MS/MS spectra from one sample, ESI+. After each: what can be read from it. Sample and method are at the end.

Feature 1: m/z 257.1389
• [257.1384, 36.38] = C13H21O5+ precursor
• [240.1960, 5.44]
• [159.1016, 25.54] = C8H15O3+ loss of C5H6O2
• [141.0910, 8.36] = C8H13O2+
• [96.0888, 6.46]
• [95.0855, 100.00] = C7H11+
• [67.0544, 4.83] = C5H7+
-> Best ion formula, uncertain: C13H21O5+. Retention 314 s.

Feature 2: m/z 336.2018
• [302.1681, 14.69]
• [301.1645, 94.63] = C15H25O6+ loss of H2O + NH3
• [296.1170, 9.39]
• [291.1114, 34.81]
• [277.1415, 12.70]
• [273.1009, 36.69]
• [259.1540, 34.52] = C13H23O5+ loss of C2H7NO2
• [241.1434, 50.39] = C13H21O4+ loss of C2H9NO3
• [203.1277, 44.26] = C10H19O4+
• [139.1118, 36.55] = C9H15O+
• [121.1012, 18.25] = C9H13+
• [117.0546, 100.00] = C5H9O3+
• [81.0699, 8.63] = C6H9+
• [57.0338, 10.78] = C3H5O+
-> Best ion formula, uncertain: C15H30NO7+. Retention 284 s.

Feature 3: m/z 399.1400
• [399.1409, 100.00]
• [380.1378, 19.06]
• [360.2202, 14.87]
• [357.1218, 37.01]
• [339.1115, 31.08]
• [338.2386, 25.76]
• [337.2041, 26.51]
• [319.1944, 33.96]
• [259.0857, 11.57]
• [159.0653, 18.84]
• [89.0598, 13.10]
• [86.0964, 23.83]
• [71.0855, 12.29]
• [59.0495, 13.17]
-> Small ions: 159.0653 C7H11O4+, 89.0598 C4H9O2+, 86.0964 C5H12N+, 71.0855 C5H11+, 59.0495 C3H7O+. Possible markers: 89.0598 (polyethylene glycol unit). Retention 332 s.

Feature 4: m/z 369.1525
• [369.1518, 100.00] = C16H26NaO8+ precursor
• [310.1344, 2.73]
• [309.1311, 17.36] = C14H22NaO6+ loss of C2H4O2
• [287.1489, 3.14] = C14H23O6+ loss of C2H3NaO2
• [227.1276, 3.93] = C12H19O4+
• [211.0942, 22.86] = C9H16NaO4+
• [189.1124, 2.64] = C9H17O4+
• [161.1325, 4.30] = C12H17+
• [147.1169, 2.86] = C11H15+
• [109.1012, 2.69] = C8H13+
• [95.0855, 4.38] = C7H11+
• [93.0700, 2.56] = C7H9+
• [81.0698, 4.24] = C6H9+
• [67.0544, 2.61] = C5H7+
-> Best ion formula, uncertain: C16H26NaO8+. Retention 315 s.

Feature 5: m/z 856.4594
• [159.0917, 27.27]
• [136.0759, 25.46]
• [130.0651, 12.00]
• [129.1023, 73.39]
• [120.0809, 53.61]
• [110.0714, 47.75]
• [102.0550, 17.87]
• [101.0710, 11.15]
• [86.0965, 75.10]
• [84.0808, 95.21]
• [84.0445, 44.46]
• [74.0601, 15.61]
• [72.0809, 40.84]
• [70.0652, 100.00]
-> Small ions: 159.0917 C10H11N2+, 136.0759 C8H10NO+, 130.0651 C9H8N+, 129.1023 C6H13N2O+, 120.0809 C8H10N+, 110.0714 C5H8N3+, 102.0550 C4H8NO2+, 101.0710 C4H9N2O+, 86.0965 C5H12N+, 84.0808 C5H10N+, 84.0445 C4H6NO+, 74.0601 C3H8NO+, 72.0809 C4H10N+, 70.0652 C4H8N+. Possible markers: 159.0917 (tryptophan immonium), 136.0759 (tyrosine immonium), 120.0809 (phenylalanine immonium). Retention 327 s.

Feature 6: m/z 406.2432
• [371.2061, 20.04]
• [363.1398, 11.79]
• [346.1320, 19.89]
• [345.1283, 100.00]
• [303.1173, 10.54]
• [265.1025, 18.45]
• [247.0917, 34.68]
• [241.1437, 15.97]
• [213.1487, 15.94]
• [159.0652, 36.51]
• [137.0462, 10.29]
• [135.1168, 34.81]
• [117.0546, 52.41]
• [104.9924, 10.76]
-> Mass differences fit H2O + NH3 to 371.2061. Small ions: 159.0652 C7H11O4+, 135.1168 C10H15+, 117.0546 C5H9O3+. Retention 332 s.

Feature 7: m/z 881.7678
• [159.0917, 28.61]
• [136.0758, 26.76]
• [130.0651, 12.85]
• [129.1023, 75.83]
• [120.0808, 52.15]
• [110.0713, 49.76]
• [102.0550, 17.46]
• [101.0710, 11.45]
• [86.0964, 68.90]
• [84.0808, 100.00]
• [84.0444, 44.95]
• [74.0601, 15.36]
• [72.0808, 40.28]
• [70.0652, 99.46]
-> Small ions: 159.0917 C10H11N2+, 136.0758 C8H10NO+, 130.0651 C9H8N+, 129.1023 C6H13N2O+, 120.0808 C8H10N+, 110.0713 C5H8N3+, 102.0550 C4H8NO2+, 101.0710 C4H9N2O+, 86.0964 C5H12N+, 84.0808 C5H10N+, 84.0444 C4H6NO+, 74.0601 C3H8NO+, 72.0808 C4H10N+, 70.0652 C4H8N+. Possible markers: 159.0917 (tryptophan immonium), 136.0758 (tyrosine immonium), 120.0808 (phenylalanine immonium). Retention 328 s.

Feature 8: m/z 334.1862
• [293.1545, 4.39]
• [258.1418, 12.14]
• [257.1384, 84.62] = C13H21O5+ loss of C2H7NO2
• [160.0686, 6.67]
• [159.1014, 15.62] = C8H15O3+
• [159.0652, 100.00] = C7H11O4+
• [141.0910, 8.45] = C8H13O2+
• [95.0855, 41.48] = C7H11+
• [57.0338, 4.94] = C3H5O+
-> Best ion formula, uncertain: C15H28NO7+. Retention 314 s.

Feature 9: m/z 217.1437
• [217.1433, 100.00] = C11H21O4+ precursor
• [176.9719, 20.87]
• [163.1116, 11.69] = C11H15O+ loss of 3 H2O
• [153.1274, 77.54] = C10H17O+ loss of CH2O2 + H2O
• [136.1202, 10.05]
• [135.1168, 96.88] = C10H15+ loss of CH6O4
• [111.1169, 11.13] = C8H15+
• [107.0855, 17.70] = C8H11+
• [97.0648, 25.83] = C6H9O+
• [95.0855, 14.48] = C7H11+
• [93.0699, 13.40] = C7H9+
• [83.0855, 10.91] = C6H11+
• [81.0699, 14.14] = C6H9+
• [69.0700, 33.91] = C5H9+
-> Likely Undecanedioic acid, O=C(O)CCCCCCCCCC(=O)O (C11H20O4, [M+H]+). Retention 283 s.
Candidates for C11H20O4 [M+H]+, with the chance of each: Undecanedioic acid, O=C(O)CCCCCCCCCC(=O)O, p=84%; none of these, p=16%

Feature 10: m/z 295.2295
• [295.2265, 100.00] = C18H31O3+ precursor
• [277.2162, 64.45] = C18H29O2+ loss of H2O
• [135.1168, 15.99] = C10H15+
• [121.1011, 21.23] = C9H13+
• [111.0804, 61.13] = C7H11O+
• [109.1012, 13.83] = C8H13+
• [107.0856, 18.31] = C8H11+
• [95.0855, 29.59] = C7H11+
• [93.0699, 23.30] = C7H9+
• [83.0855, 16.04] = C6H11+
• [81.0699, 28.69] = C6H9+
• [69.0699, 13.90] = C5H9+
• [69.0336, 18.82] = C4H5O+
• [67.0543, 15.21] = C5H7+
-> Best ion formula, uncertain: C18H31O3+. Retention 311 s.

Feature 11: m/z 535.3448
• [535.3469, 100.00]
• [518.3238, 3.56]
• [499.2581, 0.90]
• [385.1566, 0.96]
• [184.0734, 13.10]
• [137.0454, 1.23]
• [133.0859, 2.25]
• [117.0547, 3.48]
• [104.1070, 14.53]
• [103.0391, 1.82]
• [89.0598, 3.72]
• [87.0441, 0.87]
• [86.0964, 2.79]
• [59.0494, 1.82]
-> Small ions: 133.0859 C6H13O3+, 117.0547 C5H9O3+, 104.1070 C5H14NO+, 103.0391 C4H7O3+, 89.0598 C4H9O2+, 87.0441 C4H7O2+, 86.0964 C5H12N+, 59.0494 C3H7O+. Possible markers: 133.0859 (polyethylene glycol unit), 104.1070 (choline), 89.0598 (polyethylene glycol unit). Retention 324 s.

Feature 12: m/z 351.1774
• [351.1766, 100.00] = C17H28NaO6+ precursor
• [334.2076, 2.55]
• [333.2039, 11.45]
• [307.1881, 7.59] = C16H28NaO4+ loss of CO2
• [291.1564, 7.32] = C15H24NaO4+ loss of C2H4O2
• [275.1130, 5.33]
• [265.1411, 5.50] = C13H22NaO4+ loss of C4H6O2
• [251.1257, 2.84] = C12H20NaO4+
• [236.2374, 20.21]
• [236.1331, 2.37]
• [235.1306, 18.04] = C12H20NaO3+
• [159.0652, 13.29] = C7H11O4+
• [117.0547, 4.89] = C5H9O3+
• [57.0338, 2.48] = C3H5O+
-> Best ion formula, uncertain: C17H28NaO6+. Another ion of the same compound would help confirm this. Retention 324 s.

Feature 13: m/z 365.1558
• [365.1568, 100.00] = C17H26NaO7+ precursor
• [329.1952, 1.82]
• [323.1472, 2.71] = C15H24NaO6+ loss of C2H2O
• [306.1392, 6.65]
• [305.1359, 40.36] = C15H22NaO5+ loss of C2H4O2
• [208.1026, 3.63]
• [207.0992, 37.35] = C10H16NaO3+
• [159.0652, 3.63] = C7H11O4+
• [139.1117, 2.42] = C9H15O+
• [117.0546, 4.31] = C5H9O3+
• [85.0284, 4.78] = C4H5O2+
• [71.0492, 1.62] = C4H7O+
-> Best ion formula, uncertain: C17H26NaO7+. Another ion of the same compound would help confirm this. Retention 331 s.

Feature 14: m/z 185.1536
• [167.1431, 38.75] = C11H19O+ loss of H2O
• [149.1325, 100.00] = C11H17+ loss of 2 H2O
• [144.0655, 24.00]
• [121.1011, 28.49] = C9H13+ loss of C2H8O2
• [107.0855, 34.84] = C8H11+ loss of C3H10O2
• [102.0914, 21.02]
• [102.0550, 19.91]
• [97.0648, 28.93] = C6H9O+ loss of C5H12O
• [93.0699, 31.74] = C7H9+ loss of C4H12O2
• [84.9597, 52.59]
• [83.0855, 68.80] = C6H11+
• [81.0699, 30.32] = C6H9+
• [69.0700, 58.64] = C5H9+
• [57.0702, 36.84] = C4H9+
-> Likely delta-Undecalactone, CCCCCCC1CCCC(=O)O1 or a close isomer (C11H20O2, [M+H]+). Retention 290 s.
Candidates, with the chance of each: delta-Undecalactone, CCCCCCC1CCCC(=O)O1 as [M+H]+, p=15%; 11-hydroxyundecanoic acid, O=C(O)CCCCCCCCCCO as [M+H-H2O]+, p=6%; CCCCCCC1(C)CCC(=O)O1 as [M+H]+, p=4%; none of these, p=75%

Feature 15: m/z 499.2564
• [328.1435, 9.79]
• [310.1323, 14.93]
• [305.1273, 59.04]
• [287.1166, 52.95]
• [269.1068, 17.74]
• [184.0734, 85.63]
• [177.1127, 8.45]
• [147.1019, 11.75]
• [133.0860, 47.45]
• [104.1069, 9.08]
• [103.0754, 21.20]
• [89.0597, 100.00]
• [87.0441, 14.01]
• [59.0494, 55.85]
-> Small ions: 147.1019 C7H15O3+, 133.0860 C6H13O3+, 104.1069 C5H14NO+, 103.0754 C5H11O2+, 89.0597 C4H9O2+, 87.0441 C4H7O2+, 59.0494 C3H7O+. Possible markers: 133.0860 (polyethylene glycol unit), 89.0597 (polyethylene glycol unit). Retention 307 s.

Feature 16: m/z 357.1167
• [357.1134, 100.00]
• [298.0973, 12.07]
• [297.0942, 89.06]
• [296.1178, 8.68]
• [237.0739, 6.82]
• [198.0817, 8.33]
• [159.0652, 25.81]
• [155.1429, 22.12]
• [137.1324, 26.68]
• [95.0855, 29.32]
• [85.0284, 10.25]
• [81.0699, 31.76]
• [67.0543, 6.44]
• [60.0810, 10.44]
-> Small ions: 155.1429 C10H19O+, 137.1324 C10H17+, 95.0855 C7H11+, 85.0284 C4H5O2+, 81.0699 C6H9+, 67.0543 C5H7+, 60.0810 C3H10N+. Retention 285 s.

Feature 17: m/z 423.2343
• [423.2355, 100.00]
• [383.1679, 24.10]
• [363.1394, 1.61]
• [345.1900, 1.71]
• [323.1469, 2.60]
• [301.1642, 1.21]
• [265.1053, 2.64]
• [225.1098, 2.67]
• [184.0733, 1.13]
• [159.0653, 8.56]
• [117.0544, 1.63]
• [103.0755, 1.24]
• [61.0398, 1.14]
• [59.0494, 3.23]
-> Small ions: 159.0653 C7H11O4+, 117.0544 C5H9O3+, 103.0755 C5H11O2+, 59.0494 C3H7O+. Retention 329 s.

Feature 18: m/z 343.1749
• [343.1745, 69.73] = C17H27O7+ precursor
• [301.1646, 18.07] = C15H25O6+ loss of C2H2O
• [283.1540, 39.50] = C15H23O5+ loss of C2H4O2
• [241.1434, 19.38] = C13H21O4+
• [203.1278, 100.00] = C10H19O4+
• [185.1172, 41.19] = C10H17O3+
• [167.1066, 21.26] = C10H15O2+
• [159.0652, 26.81] = C7H11O4+
• [139.1118, 90.28] = C9H15O+
• [121.1012, 70.07] = C9H13+
• [107.0855, 22.11] = C8H11+
• [93.0699, 34.84] = C7H9+
• [81.0699, 42.68] = C6H9+
• [69.0700, 27.22] = C5H9+
-> Best ion formula, uncertain: C17H27O7+. Retention 331 s.

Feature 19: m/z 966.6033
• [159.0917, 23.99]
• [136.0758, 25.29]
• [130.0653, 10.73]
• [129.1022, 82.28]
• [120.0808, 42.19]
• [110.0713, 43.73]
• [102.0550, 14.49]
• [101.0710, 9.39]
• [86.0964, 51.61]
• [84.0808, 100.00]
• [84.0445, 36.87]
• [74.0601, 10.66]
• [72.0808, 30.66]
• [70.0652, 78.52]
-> Small ions: 159.0917 C10H11N2+, 136.0758 C8H10NO+, 130.0653 C9H8N+, 129.1022 C6H13N2O+, 120.0808 C8H10N+, 110.0713 C5H8N3+, 102.0550 C4H8NO2+, 101.0710 C4H9N2O+, 86.0964 C5H12N+, 84.0808 C5H10N+, 84.0445 C4H6NO+, 74.0601 C3H8NO+, 72.0808 C4H10N+, 70.0652 C4H8N+. Possible markers: 159.0917 (tryptophan immonium), 136.0758 (tyrosine immonium), 120.0808 (phenylalanine immonium). Retention 318 s.

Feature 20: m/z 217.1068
• [217.1070, 100.00] = C10H17O5+ precursor
• [199.0966, 11.65] = C10H15O4+ loss of H2O
• [174.0842, 7.76]
• [173.0809, 93.16] = C8H13O4+ loss of C2H4O
• [156.0736, 7.90]
• [155.0703, 93.60] = C8H11O3+ loss of C2H6O2
• [129.0546, 18.64] = C6H9O3+ loss of C4H8O2
• [112.0474, 4.10]
• [111.0441, 70.21] = C6H7O2+
• [101.0598, 12.87] = C5H9O2+
• [89.0597, 15.86] = C4H9O2+
• [83.0491, 9.24] = C5H7O+
• [55.0545, 4.71] = C4H7+
-> Tentatively Lactone G (AA-DEG), O=C1CCCCC(=O)OCCOCCO1 (C10H16O5, [M+H]+). Retention 296 s.
Candidates for C10H16O5 [M+H]+, with the chance of each: Lactone G (AA-DEG), O=C1CCCCC(=O)OCCOCCO1, p=63%; none of these, p=37%

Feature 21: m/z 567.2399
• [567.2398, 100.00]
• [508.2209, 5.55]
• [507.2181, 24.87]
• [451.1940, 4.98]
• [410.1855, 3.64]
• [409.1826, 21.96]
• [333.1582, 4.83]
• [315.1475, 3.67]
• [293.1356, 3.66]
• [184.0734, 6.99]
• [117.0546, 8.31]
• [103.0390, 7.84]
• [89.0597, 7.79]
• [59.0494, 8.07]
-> Mass differences fit C2H4O2 to 507.2181. Small ions: 117.0546 C5H9O3+, 103.0390 C4H7O3+, 89.0597 C4H9O2+, 59.0494 C3H7O+. Possible markers: 89.0597 (polyethylene glycol unit). Retention 348 s.

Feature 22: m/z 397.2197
• [397.2186, 100.00] = C19H34NaO7+ precursor
• [381.2847, 4.35]
• [339.1777, 24.08] = C16H28NaO6+ loss of C3H6O
• [337.2350, 11.07]
• [337.1982, 4.94] = C17H30NaO5+ loss of C2H4O2
• [281.1723, 12.63] = C14H26NaO4+
• [203.1644, 6.14] = C11H23O3+
• [147.1015, 4.24] = C7H15O3+
• [145.1223, 10.45] = C8H17O2+
• [103.0754, 7.78] = C5H11O2+
• [101.0961, 7.67] = C6H13O+
• [89.0597, 21.35] = C4H9O2+
• [59.0494, 15.43] = C3H7O+
• [57.0702, 4.08] = C4H9+
-> Best ion formula, uncertain: C19H34NaO7+. Retention 315 s.

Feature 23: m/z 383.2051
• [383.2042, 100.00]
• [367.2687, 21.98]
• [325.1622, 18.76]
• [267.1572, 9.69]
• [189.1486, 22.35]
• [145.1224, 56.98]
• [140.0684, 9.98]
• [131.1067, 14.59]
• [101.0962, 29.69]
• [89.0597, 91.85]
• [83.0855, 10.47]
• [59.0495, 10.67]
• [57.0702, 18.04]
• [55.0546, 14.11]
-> Small ions: 145.1224 C8H17O2+, 131.1067 C7H15O2+, 101.0962 C6H13O+, 89.0597 C4H9O2+, 83.0855 C6H11+, 59.0495 C3H7O+, 57.0702 C4H9+, 55.0546 C4H7+. Possible markers: 89.0597 (polyethylene glycol unit). Retention 294 s.

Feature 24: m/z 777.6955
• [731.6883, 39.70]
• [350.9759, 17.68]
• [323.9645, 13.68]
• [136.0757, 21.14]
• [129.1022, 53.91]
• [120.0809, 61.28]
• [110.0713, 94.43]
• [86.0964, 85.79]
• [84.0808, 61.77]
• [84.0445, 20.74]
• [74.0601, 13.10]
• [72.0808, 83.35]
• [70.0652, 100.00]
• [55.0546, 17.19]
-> Mass differences fit CH2O2 to 731.6883. Small ions: 136.0757 C8H10NO+, 129.1022 C6H13N2O+, 120.0809 C8H10N+, 110.0713 C5H8N3+, 86.0964 C5H12N+, 84.0808 C5H10N+, 84.0445 C4H6NO+, 74.0601 C3H8NO+, 72.0808 C4H10N+, 70.0652 C4H8N+, 55.0546 C4H7+. Possible markers: 136.0757 (tyrosine immonium), 120.0809 (phenylalanine immonium), 110.0713 (histidine immonium). Retention 294 s.

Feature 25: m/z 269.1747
• [269.1746, 100.00] = C15H25O4+ precursor
• [231.1591, 25.59] = C12H23O4+ loss of C3H2
• [167.1430, 18.27] = C11H19O+
• [159.1168, 5.88] = C12H15+
• [149.1324, 37.92] = C11H17+
• [111.0804, 6.17] = C7H11O+
• [107.0855, 7.67] = C8H11+
• [97.0648, 7.11] = C6H9O+
• [95.0855, 6.25] = C7H11+
• [93.0699, 9.67] = C7H9+
• [83.0855, 14.49] = C6H11+
• [81.0699, 11.53] = C6H9+
• [69.0699, 8.91] = C5H9+
• [67.0543, 6.97] = C5H7+
-> A weak lead: MG 12:1;O2, C15H28O6, [M+H-2H2O]+. Retention 287 s.

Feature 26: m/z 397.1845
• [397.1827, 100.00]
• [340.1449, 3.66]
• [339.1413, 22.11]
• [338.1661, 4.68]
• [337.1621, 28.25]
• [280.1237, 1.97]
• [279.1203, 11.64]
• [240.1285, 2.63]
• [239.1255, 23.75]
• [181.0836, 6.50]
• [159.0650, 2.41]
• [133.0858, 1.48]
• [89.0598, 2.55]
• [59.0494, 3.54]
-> Small ions: 133.0858 C6H13O3+, 89.0598 C4H9O2+, 59.0494 C3H7O+. Retention 299 s.

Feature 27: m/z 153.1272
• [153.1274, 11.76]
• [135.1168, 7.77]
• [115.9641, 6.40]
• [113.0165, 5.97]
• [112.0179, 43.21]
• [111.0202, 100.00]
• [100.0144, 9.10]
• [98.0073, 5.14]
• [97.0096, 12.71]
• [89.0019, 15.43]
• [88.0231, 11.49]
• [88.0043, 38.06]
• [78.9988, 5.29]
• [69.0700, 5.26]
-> Likely formula C10H16O ([M+H]+, ion C10H17O+). Much of the strong signal is not assigned to this ion. Retention 349 s.

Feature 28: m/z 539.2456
• [539.2469, 100.00] = C25H40NaO11+ precursor
• [480.2332, 0.79]
• [479.2267, 6.10]
• [424.2020, 2.46]
• [423.1993, 11.83] = C20H32NaO8+
• [381.1893, 1.68]
• [363.1775, 0.85] = C18H28NaO6+
• [349.1268, 0.63] = C16H22NaO7+
• [307.1519, 1.02] = C15H24NaO5+
• [184.0734, 2.19] = C9H12O4+•
• [133.0862, 0.94] = C6H13O3+
• [117.0549, 1.21] = C5H9O3+
• [104.1072, 0.99]
• [89.0597, 2.17] = C4H9O2+
-> Best ion formula, uncertain: C25H40NaO11+. Retention 323 s.

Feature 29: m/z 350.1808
• [316.1472, 5.65]
• [315.1437, 36.50] = C15H23O7+ loss of H2O + NH3
• [274.1367, 6.41]
• [273.1333, 47.71] = C13H21O6+ loss of C2H7NO2
• [213.1122, 12.65] = C11H17O4+
• [175.0965, 13.51] = C8H15O4+
• [160.0685, 6.25]
• [159.0652, 100.00] = C7H11O4+
• [157.0859, 19.23] = C8H13O3+
• [139.0754, 5.36] = C8H11O2+
• [117.0546, 4.14] = C5H9O3+
• [111.0804, 7.95] = C7H11O+
• [83.0855, 10.44] = C6H11+
• [57.0338, 4.76] = C3H5O+
-> Best ion formula, uncertain: C15H28NO8+. Retention 289 s.

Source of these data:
Organism or sample type: Baboon
Instrument: Q Exactive
Study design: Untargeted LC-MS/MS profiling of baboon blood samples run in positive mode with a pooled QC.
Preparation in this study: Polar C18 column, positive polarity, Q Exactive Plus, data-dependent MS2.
Run details: method: Polar C18, positive polarity, Q Exactive Plus, ddMS2; material: blood
Dataset: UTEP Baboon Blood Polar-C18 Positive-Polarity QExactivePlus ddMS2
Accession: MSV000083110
